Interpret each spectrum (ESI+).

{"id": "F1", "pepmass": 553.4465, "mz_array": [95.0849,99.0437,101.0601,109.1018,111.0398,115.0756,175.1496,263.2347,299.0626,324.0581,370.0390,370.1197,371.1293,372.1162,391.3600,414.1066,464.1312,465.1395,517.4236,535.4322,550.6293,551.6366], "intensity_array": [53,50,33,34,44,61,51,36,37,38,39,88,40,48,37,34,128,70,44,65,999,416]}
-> By mass alone: 115.0756 C6H11O2+, 95.0849 C7H11+. No formula scored well. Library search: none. It comes off at 9.6 min.

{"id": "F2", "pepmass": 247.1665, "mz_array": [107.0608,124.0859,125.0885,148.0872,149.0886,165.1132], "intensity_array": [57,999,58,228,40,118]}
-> Best ion formula, uncertain: C12H19N6+. (p = 0.74). It comes off at 10.1 min.
Annotated peaks: m/z 165.1132 C8H13N4+ | m/z 148.0872 C8H10N3+ | m/z 124.0859 C6H10N3+ | m/z 107.0608 C6H7N2+

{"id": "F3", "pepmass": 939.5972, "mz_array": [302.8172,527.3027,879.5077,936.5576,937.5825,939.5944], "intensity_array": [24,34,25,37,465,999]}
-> Best ion formula, uncertain: C49H89NaO13P+. A better scan would help confirm this. It comes off at 10.1 min.

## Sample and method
Organism: Homo sapiens
Mass spectrometer: maXis
Clinical group: HIV-, Never MDD
Material: blood plasma
Project: HNRC Plasma Samples - HIV+ and Control Patients - U19
Accession: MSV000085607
